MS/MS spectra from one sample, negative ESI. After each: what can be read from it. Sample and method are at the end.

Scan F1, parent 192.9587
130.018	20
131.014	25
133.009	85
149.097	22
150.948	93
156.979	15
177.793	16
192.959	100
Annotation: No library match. Formula: undetermined. Neutral losses: C2H2O to 150.948.

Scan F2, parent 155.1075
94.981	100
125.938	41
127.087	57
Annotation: Composition C9H15O2-; not identified further.

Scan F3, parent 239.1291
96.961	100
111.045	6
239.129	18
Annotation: Tentative composition C13H19O4-. Another ion of the same compound would help confirm this.

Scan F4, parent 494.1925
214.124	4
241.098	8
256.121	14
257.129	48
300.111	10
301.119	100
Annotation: Tentative composition C26H28N3O7-.
Assigned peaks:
- 214.124 = C14H16NO-
- 241.098 = C14H13N2O2-
- 256.121 = C15H16N2O2-•
- 257.129 = C15H17N2O2-
- 300.111 = C16H16N2O4-•
- 301.119 = C16H17N2O4-

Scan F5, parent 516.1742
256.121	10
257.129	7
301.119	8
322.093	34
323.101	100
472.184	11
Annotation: Tentative composition C26H27N3NaO7-. Another ion of the same compound would help confirm this.
Assigned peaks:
- 256.121 = C15H16N2O2-•
- 257.129 = C15H17N2O2-
- 301.119 = C16H17N2O4-
- 322.093 = C15H16NO7-
- 323.101 = C16H16N2NaO4-
- 472.184 = C25H27N3NaO5-

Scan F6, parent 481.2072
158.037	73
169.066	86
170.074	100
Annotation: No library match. Formula candidates: C24H33O10- (score 0.81, explains 82%). If right, neutral C24H34O10, [M-H]-.

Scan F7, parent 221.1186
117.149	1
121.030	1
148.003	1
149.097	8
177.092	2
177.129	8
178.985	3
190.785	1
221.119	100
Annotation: [M-H]- of C13H18O3; best candidate, uncertain: 2-Hydroxyibuprofen, CC(C(=O)O)c1ccc(CC(C)(C)O)cc1.
Candidates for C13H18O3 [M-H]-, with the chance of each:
- 0.53 2-Hydroxyibuprofen, CC(C(=O)O)c1ccc(CC(C)(C)O)cc1
- 0.06 3-(2-hydroxy-6-methyl-3-propan-2-ylphenyl)propanoic acid, Cc1ccc(C(C)C)c(O)c1CCC(=O)O
- 0.41 something else
Assigned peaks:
- 121.030 = C7H5O2-
- 149.097 = C10H13O-
- 177.092 = C11H13O2-
- 177.129 = C12H17O-
- 221.119 = precursor

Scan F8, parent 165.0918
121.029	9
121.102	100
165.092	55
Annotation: Tentative composition C10H13O2-. Another ion of the same compound would help confirm this.
Assigned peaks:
- 121.029 = C7H5O2-
- 121.102 = C9H13-
- 165.092 = precursor

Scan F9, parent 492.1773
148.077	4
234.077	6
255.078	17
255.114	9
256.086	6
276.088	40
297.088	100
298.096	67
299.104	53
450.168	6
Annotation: Tentative composition C26H26N3O7-.
Assigned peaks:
- 148.077 = C9H10NO-
- 234.077 = C12H12NO4-
- 255.078 = C14H11N2O3-
- 255.114 = C15H15N2O2-
- 276.088 = C14H14NO5-
- 297.088 = C16H13N2O4-
- 298.096 = C16H14N2O4-•
- 299.104 = C16H15N2O4-

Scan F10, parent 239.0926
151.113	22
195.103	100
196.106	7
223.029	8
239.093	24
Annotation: [M-H]- of C12H16O5; best candidate, uncertain: CMPF, CCCc1oc(CCC(=O)O)c(C(=O)O)c1C.
Candidates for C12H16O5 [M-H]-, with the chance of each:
- 0.58 CMPF, CCCc1oc(CCC(=O)O)c(C(=O)O)c1C
- 0.03 3,4-dimethyl-5-carboxyethyl-2-furanpropanoic acid, Cc1c(CCC(=O)O)oc(CCC(=O)O)c1C
- 0.03 5-(2-carboxyethyl)-3-methyl-4-propylfuran-2-carboxylic acid, CCCc1c(CCC(=O)O)oc(C(=O)O)c1C
- 0.03 CCCc1oc(CCC(=O)O)c(C)c1C(=O)O (in silico)
- 0.33 something else
Assigned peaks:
- 151.113 = C10H15O-
- 195.103 = C11H15O3-
- 239.093 = precursor

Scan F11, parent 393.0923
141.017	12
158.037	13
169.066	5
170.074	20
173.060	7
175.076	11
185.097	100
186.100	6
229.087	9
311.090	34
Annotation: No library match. Formula: undetermined.

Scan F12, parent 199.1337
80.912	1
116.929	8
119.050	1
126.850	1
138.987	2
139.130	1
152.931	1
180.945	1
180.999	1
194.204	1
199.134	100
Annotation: Tentative composition C11H19O3-.

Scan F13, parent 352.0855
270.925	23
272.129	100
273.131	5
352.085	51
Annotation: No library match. Formula candidates: C16H18NO6S- (score 0.14, explains 40%). Neutral losses: SO3 to 272.129.

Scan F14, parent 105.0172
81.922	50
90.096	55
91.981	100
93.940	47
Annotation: Likely inorganic or metal-containing ion.

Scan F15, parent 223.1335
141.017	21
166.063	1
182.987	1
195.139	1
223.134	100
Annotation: Ion C13H19O3-, likely [M-H]- of C13H20O3; structure open.
